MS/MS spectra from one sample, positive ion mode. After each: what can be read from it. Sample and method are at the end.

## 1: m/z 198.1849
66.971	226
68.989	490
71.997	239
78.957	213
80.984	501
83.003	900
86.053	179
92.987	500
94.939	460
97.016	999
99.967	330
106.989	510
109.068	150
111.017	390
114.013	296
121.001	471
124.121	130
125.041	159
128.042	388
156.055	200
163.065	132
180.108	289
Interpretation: Best ion formula, uncertain: C12H24NO+. Much of the strong signal is not assigned to this ion. RT = 2186 s Collision energy 35.

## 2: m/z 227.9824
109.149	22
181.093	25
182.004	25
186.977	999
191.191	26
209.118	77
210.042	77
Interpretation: Likely inorganic or metal-containing ion. This scan alone may not settle the call. RT = 2190 s Collision energy 35.

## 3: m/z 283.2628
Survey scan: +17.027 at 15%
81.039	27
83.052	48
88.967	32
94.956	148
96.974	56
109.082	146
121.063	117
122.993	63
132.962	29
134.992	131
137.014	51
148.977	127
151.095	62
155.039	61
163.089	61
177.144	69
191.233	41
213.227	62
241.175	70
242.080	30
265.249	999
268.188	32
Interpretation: Ion C18H35O2+, likely [M+H]+ of C18H34O2; structure open. RT = 2193 s Collision energy 35.

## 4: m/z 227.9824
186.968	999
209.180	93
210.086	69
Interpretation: Likely inorganic or metal-containing ion. This scan alone may not settle the call. RT = 2194 s Collision energy 35.

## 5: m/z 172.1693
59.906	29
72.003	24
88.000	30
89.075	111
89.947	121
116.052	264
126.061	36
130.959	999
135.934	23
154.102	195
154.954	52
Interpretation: Best ion formula, uncertain: C10H22NO+. Much of the strong signal is not assigned to this ion. The spectrum may be mixed. RT = 2195 s Collision energy 35.

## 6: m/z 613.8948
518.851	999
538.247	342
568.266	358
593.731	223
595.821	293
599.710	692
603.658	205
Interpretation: Likely inorganic or metal-containing ion. The spectrum may be mixed. RT = 2198 s Collision energy 35.

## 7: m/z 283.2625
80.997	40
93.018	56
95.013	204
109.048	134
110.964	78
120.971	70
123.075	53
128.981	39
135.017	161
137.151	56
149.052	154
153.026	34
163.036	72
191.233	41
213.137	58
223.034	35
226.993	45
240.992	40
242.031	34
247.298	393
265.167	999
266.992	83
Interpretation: Ion formula C18H35O2+; adduct and structure open. This scan alone may not settle the call. Much of the strong signal is not assigned to this ion. RT = 2199 s Collision energy 35.

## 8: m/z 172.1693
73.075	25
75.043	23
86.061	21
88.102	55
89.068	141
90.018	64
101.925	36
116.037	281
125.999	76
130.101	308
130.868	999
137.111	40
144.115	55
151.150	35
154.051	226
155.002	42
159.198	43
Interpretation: Best ion formula, uncertain: C10H22NO+. Much of the strong signal is not assigned to this ion. RT = 2200 s Collision energy 35.

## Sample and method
Instrument: LTQ-FT (Thermo Fisher Scientific)
Run details: blank or medium control
Project: LC-MS analysis of parsley
